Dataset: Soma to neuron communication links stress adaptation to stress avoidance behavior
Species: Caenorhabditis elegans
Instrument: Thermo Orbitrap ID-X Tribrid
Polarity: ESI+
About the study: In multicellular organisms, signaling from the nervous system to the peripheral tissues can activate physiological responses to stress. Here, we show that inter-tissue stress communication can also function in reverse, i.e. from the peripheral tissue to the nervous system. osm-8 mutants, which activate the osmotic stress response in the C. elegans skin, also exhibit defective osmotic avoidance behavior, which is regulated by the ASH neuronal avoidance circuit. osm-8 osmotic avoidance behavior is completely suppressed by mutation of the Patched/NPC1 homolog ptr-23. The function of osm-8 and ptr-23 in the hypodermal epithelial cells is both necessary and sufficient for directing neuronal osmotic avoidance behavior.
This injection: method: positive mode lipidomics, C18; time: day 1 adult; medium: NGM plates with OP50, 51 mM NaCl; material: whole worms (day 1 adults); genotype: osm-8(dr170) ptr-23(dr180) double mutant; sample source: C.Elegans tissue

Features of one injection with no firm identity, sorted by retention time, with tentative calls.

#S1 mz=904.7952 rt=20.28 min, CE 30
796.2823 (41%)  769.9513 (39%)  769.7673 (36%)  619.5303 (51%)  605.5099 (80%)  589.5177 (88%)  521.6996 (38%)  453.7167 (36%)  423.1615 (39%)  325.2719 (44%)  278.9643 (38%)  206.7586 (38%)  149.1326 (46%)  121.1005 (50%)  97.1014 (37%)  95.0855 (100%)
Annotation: Ion formula C56H106NO7+; adduct and structure open. This scan alone may not settle the call.

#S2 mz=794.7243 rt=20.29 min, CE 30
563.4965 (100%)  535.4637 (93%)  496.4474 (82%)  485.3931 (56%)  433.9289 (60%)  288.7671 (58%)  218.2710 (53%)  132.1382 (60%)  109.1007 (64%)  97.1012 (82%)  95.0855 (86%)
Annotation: Tentative composition C49H96NO6+. This scan alone may not settle the call.

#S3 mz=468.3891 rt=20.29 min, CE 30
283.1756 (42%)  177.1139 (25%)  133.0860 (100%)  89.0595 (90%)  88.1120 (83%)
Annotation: Tentative composition C24H54NO7+.

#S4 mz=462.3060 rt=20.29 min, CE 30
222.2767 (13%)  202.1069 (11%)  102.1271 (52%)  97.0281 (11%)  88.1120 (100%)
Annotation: Candidate ion formulas, none certain: C23H44NO8+ 0.87. Assuming C23H44NO8+: assigned ions: 202.1069 C9H16NO4+, 97.0281 C5H5O2+.

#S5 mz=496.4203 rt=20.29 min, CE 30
283.1742 (81%) [C12H27O7+]  133.0857 (100%)  102.1279 (17%)  89.0592 (100%)  88.1120 (28%)
Annotation: Tentative composition C26H58NO7+.

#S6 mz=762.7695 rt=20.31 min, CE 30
368.0186 (7%)  348.3993 (8%)  212.9067 (7%)  102.1274 (61%) [C6H16N+]  101.0890 (7%)  88.1118 (100%) [C5H14N+]
Annotation: Tentative composition C50H100NO3+. This scan alone may not settle the call.

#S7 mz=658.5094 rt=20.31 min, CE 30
370.0190 (11%)  181.0200 (12%)  177.1123 (38%) [C8H17O4+]  137.8696 (12%)  133.0857 (100%) [C6H13O3+]  89.0597 (84%) [C4H9O2+]  88.1122 (14%)
Annotation: Likely formula C33H68O11 ([M+NH4]+, ion C33H72NO11+). Class: Organooxygen compounds.
Chance of each structure for C33H68O11 [M+NH4]+: C13-Alcohol-10-ethoxylate, CCCCCCCCCCCCCOCCOCCOCCOCCOCCOCCOCCOCCOCCOCCO 23% | CCCCCCCCCCCC(C)OCCOCCOCCOCCOCCOCCOCCOCCOCCOCCO 20% | CC(C)CCCCCCCCCCOCCOCCOCCOCCOCCOCCOCCOCCOCCOCCO 5% | something else 52%

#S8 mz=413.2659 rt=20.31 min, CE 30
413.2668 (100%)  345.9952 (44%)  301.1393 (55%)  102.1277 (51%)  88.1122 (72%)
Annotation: Tentative composition C24H38NaO4+. This scan alone may not settle the call. Some main peaks are unassigned, so the spectrum may be mixed.

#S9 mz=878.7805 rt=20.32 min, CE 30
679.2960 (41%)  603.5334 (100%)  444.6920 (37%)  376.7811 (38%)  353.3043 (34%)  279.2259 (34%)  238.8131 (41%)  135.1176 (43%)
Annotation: Ion formula C54H104NO7+; adduct and structure open. This scan alone may not settle the call. Some main peaks are unassigned, so the spectrum may be mixed.

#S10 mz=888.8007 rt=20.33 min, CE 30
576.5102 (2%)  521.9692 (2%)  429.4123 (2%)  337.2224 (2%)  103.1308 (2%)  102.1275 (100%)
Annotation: Tentative composition C56H106NO6+.

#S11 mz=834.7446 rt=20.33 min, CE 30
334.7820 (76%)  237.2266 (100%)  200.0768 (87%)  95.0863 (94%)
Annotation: Tentative composition C52H98NO6+. The selected precursor is its M+2 isotope peak.

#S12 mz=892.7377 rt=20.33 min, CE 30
577.5219 (100%) [C40H67NO+•]  575.5018 (55%) [C37H67O4+]  416.3594 (48%)  135.1151 (56%)  119.0854 (45%) [C9H11+]  109.1011 (100%) [C8H13+]  107.0852 (63%) [C8H11+]  97.1014 (50%) [C7H13+]  95.0852 (76%) [C7H11+]
Annotation: Tentative composition C57H98NO6+.

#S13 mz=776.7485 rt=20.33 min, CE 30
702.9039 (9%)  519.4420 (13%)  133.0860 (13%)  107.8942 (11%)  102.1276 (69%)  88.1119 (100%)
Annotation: Low-mass fragments fit 133.0860 C6H13O3+, 102.1276 C6H16N+, 88.1119 C5H14N+.

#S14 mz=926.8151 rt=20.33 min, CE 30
589.5168 (90%) [C38H69O4+]  464.3618 (9%)  254.1647 (8%)  171.0254 (8%)  121.1013 (16%) [C9H13+]  107.0851 (10%) [C8H11+]  102.1273 (100%)
Annotation: Tentative composition C59H108NO6+.

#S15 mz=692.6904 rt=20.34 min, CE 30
123.1170 (55%) [C9H15+]  111.1171 (52%) [C8H15+]  109.1007 (100%) [C8H13+]  103.0139 (45%)  97.1011 (74%) [C7H13+]  95.0854 (88%) [C7H11+]  94.0490 (50%)  88.1118 (90%)  85.9949 (35%)  83.0854 (69%) [C6H11+]
Annotation: Tentative composition C45H90NO3+.

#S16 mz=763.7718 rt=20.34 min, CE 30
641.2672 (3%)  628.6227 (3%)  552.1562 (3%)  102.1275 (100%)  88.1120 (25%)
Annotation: Tentative composition C50H100NO3+. The selected precursor is its M+1 isotope peak.

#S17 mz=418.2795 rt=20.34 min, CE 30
323.9225 (17%)  102.1273 (46%) [C6H16N+]  88.1118 (100%) [C5H14N+]  57.9553 (13%)
Annotation: Tentative composition C21H40NO7+. This scan alone may not settle the call.

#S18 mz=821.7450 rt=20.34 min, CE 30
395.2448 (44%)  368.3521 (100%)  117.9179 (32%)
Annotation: Tentative composition C51H98NO6+. The selected precursor is its M+1 isotope peak.

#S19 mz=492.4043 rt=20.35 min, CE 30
407.3800 (2%)  305.3652 (1%)  282.6931 (1%)  103.1309 (2%)  102.1274 (100%) [C6H16N+]  96.0174 (1%)  88.1120 (8%) [C5H14N+]  60.0807 (3%)
Annotation: Tentative composition C30H54NO4+.

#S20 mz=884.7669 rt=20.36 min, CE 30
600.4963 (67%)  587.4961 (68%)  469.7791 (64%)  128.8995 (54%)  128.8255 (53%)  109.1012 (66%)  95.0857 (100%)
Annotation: Ion formula C56H102NO6+; adduct and structure open. This scan alone may not settle the call.

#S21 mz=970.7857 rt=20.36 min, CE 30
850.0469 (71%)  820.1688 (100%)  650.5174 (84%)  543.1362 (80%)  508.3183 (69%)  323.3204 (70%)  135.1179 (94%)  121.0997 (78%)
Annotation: Tentative composition C63H104NO6+.

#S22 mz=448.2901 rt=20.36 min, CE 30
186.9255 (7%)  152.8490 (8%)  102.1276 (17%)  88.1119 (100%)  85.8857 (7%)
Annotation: Low-mass fragments fit 102.1276 C6H16N+, 88.1119 C5H14N+. Candidate ion formulas, none certain: C22H42NO8+ 0.57.

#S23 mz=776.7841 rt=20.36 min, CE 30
697.2374 (8%)  658.0372 (10%)  651.9192 (10%)  452.5547 (10%)  388.0361 (10%)  143.0502 (11%)  133.0859 (12%)  102.1276 (100%) [C6H16N+]  89.0595 (14%)  88.1121 (40%) [C5H14N+]
Annotation: Tentative composition C51H102NO3+.

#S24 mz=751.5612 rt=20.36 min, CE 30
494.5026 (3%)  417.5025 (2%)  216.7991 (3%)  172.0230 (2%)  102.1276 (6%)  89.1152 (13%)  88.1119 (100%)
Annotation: Low-mass fragments fit 102.1276 C6H16N+, 88.1119 C5H14N+. The spectrum may be mixed.

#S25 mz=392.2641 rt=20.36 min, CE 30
357.7616 (3%)  335.9191 (3%)  327.9533 (3%)  242.1332 (2%)  168.0368 (6%)  167.0342 (10%) [C8H7O4+]  150.0264 (39%)  149.0230 (100%) [C8H5O3+]  102.1273 (3%)  94.9387 (3%)  89.8676 (2%)  88.1118 (16%) [C5H14N+]  72.0888 (3%)  71.0853 (14%) [C5H11+]  58.0731 (3%)  57.0699 (10%) [C4H9+]
Annotation: Tentative composition C19H38NO7+. Another ion of the same compound would help confirm this. The spectrum may be mixed.
